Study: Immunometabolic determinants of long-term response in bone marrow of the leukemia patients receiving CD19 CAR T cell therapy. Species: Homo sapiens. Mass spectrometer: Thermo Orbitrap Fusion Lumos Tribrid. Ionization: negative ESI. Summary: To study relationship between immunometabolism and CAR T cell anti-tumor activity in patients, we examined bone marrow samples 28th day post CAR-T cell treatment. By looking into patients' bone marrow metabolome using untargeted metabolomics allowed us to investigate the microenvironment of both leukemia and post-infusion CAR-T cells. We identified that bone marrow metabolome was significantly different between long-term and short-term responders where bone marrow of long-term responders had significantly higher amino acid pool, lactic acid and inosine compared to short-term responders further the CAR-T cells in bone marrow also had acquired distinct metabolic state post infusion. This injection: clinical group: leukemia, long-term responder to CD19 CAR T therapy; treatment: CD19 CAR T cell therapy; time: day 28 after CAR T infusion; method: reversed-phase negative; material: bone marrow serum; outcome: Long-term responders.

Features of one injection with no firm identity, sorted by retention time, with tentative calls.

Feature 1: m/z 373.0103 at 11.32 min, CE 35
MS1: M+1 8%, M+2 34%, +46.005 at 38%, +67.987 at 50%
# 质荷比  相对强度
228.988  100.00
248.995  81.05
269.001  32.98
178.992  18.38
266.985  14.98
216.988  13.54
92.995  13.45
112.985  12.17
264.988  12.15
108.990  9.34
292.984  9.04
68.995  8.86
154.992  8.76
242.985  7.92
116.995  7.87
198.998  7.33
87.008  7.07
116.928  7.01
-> Unknown.

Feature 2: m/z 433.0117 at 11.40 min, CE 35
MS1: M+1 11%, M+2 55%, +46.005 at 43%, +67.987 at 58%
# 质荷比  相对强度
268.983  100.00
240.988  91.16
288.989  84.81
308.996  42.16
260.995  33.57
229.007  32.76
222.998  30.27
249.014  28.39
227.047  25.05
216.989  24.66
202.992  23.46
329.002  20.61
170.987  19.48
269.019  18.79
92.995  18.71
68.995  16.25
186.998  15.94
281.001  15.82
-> Reads as metal adduct ion. Estimated probability 0.56.

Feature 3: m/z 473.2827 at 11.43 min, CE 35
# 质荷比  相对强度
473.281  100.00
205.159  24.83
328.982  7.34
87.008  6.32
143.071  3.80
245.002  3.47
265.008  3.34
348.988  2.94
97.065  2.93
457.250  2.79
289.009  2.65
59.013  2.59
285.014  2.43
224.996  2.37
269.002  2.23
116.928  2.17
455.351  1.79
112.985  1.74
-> No annotation. The spectrum may be mixed.

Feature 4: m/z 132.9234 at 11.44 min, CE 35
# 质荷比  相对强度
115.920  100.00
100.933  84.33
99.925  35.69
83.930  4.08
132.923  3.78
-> Reads as inorganic or metal-containing ion. Estimated probability 0.80.

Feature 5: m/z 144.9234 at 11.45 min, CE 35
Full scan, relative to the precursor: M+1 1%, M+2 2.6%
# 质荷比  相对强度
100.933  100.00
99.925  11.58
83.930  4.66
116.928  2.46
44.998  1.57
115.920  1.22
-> Reads as inorganic or metal-containing ion. Estimated probability 0.80.

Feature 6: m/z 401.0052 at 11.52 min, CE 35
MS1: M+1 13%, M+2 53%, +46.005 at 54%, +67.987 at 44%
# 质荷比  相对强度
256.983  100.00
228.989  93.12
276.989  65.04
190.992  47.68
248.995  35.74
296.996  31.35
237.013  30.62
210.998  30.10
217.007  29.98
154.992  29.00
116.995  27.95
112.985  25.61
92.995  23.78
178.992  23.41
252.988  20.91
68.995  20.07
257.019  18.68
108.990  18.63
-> Unknown.

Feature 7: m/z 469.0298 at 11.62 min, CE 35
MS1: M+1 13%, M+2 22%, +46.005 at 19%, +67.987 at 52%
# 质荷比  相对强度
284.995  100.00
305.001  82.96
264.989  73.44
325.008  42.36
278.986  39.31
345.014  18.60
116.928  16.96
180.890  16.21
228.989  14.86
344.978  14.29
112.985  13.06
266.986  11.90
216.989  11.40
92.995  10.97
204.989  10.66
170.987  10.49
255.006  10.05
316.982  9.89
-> Reads as metal adduct ion. Estimated probability 0.62.

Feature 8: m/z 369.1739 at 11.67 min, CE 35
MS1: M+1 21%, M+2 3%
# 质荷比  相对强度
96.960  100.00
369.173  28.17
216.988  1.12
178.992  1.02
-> Likely epiandrosterone sulfate, CC12CCC3C(CCC4CC(OS(=O)(=O)O)CCC43C)C1CCC2=O (C19H30O5S, [M-H]-). Estimated probability 0.78.
Possible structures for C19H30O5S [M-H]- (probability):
  epiandrosterone sulfate, CC12CCC3C(CCC4CC(OS(=O)(=O)O)CCC43C)C1CCC2=O, p=0.78
  4-androsten-3beta,17beta-diol 17-sulfate, CC12CCC(O)C=C1CCC1C2CCC2(C)C(OS(=O)(=O)O)CCC12, p=0.05
  not listed, p=0.17

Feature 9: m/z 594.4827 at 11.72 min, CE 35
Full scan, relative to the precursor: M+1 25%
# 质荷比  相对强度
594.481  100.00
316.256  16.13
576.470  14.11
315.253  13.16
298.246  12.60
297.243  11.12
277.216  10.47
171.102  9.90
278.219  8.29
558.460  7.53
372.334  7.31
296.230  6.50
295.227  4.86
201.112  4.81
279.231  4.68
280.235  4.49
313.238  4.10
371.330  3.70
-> Composition C36H65O6-; not identified further. What was isolated is the M+1 isotope of that ion.

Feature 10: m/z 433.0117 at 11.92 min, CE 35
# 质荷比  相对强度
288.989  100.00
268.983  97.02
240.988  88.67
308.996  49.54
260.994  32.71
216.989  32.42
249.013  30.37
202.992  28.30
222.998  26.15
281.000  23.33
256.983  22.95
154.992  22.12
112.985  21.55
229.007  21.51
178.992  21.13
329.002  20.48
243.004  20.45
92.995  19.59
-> Reads as metal adduct ion. Estimated probability 0.56. The spectrum may be mixed.

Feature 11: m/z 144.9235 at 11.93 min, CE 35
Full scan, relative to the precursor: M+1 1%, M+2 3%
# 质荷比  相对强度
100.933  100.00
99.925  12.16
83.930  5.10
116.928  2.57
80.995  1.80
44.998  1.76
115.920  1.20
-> Reads as inorganic or metal-containing ion. Estimated probability 0.80.

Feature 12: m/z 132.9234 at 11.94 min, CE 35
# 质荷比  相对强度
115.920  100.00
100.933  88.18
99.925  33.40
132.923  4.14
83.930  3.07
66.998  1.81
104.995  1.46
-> Reads as inorganic or metal-containing ion. Estimated probability 0.80.

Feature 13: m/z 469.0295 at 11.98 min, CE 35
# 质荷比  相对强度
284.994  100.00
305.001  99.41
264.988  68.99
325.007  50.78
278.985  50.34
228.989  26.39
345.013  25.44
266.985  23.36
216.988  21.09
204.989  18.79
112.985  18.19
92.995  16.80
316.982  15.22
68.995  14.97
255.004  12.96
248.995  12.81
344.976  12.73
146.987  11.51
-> Reads as metal adduct ion. Estimated probability 0.62. The spectrum may be mixed.

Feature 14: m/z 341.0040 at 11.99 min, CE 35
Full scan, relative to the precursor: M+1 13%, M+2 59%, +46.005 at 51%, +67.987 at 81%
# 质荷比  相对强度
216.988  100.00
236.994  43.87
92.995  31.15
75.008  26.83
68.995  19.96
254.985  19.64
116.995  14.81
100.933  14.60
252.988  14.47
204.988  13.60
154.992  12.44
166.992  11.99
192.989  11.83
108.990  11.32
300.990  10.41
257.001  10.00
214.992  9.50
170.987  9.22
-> Unassigned.

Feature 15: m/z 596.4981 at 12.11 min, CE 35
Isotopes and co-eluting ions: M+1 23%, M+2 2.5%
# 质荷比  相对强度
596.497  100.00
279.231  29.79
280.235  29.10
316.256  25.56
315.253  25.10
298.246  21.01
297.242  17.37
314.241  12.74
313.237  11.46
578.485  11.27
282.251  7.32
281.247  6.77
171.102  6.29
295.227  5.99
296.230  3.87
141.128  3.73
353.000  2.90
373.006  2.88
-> Composition C36H67O6-; not identified further. What was isolated is the M+1 isotope of that ion.

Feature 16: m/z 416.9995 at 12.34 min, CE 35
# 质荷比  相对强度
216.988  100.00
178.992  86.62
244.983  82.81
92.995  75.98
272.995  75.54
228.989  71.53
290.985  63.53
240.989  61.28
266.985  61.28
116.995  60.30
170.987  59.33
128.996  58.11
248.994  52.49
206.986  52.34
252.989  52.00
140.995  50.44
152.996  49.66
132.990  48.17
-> Reads as metal adduct ion. Estimated probability 0.62. The spectrum may be mixed.

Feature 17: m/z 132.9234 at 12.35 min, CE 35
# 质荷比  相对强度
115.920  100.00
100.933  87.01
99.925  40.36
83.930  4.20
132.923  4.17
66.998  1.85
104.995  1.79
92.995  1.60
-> Reads as inorganic or metal-containing ion. Estimated probability 0.80.

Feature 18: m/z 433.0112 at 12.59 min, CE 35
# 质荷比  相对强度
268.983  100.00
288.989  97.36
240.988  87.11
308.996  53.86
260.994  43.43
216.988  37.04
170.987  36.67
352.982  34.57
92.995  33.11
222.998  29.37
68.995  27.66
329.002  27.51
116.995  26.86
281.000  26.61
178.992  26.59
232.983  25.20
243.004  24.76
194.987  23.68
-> Reads as metal adduct ion. Estimated probability 0.56. The spectrum may be mixed.

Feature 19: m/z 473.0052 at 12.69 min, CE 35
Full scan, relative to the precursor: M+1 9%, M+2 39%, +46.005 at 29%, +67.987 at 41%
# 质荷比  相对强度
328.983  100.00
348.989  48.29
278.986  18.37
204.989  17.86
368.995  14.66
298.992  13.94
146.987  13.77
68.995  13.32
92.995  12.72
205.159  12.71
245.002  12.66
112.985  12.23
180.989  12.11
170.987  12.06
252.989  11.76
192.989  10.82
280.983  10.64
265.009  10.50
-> Not annotated.

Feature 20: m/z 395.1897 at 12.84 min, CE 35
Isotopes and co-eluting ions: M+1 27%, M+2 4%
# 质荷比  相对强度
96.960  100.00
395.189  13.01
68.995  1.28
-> Likely pregnenolone sulfate, CC(=O)C1CCC2C3CC=C4CC(OS(=O)(=O)O)CCC4(C)C3CCC12C (C21H32O5S, [M-H]-). Estimated probability 0.75.
Possible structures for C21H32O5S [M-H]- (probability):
  pregnenolone sulfate, CC(=O)C1CCC2C3CC=C4CC(OS(=O)(=O)O)CCC4(C)C3CCC12C, p=0.75
  not listed, p=0.25

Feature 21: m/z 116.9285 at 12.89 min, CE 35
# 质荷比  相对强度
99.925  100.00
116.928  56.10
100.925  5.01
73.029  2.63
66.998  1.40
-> Reads as inorganic or metal-containing ion. A better scan would help confirm this. Estimated probability 0.78.

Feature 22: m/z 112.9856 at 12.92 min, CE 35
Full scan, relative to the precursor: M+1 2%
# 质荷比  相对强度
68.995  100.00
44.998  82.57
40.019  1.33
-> Likely Trifluoroacetic acid, O=C(O)C(F)(F)F (C2HF3O2, [M-H]-). Estimated probability 0.81.
Possible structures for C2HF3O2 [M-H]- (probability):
  Trifluoroacetic acid, O=C(O)C(F)(F)F, p=0.81
  not listed, p=0.19

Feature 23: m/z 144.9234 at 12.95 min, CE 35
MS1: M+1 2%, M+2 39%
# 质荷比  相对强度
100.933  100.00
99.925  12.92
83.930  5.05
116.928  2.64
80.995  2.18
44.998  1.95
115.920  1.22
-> Reads as inorganic or metal-containing ion. Estimated probability 0.80.

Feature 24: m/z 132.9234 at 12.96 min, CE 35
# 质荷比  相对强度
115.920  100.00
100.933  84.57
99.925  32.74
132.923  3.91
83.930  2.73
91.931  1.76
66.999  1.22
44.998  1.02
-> Reads as inorganic or metal-containing ion. Estimated probability 0.80.

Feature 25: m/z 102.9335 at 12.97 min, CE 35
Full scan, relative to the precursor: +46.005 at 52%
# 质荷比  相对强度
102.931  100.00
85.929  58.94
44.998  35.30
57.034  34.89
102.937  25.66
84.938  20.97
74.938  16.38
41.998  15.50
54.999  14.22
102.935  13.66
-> Neutral losses: CO to 74.938.
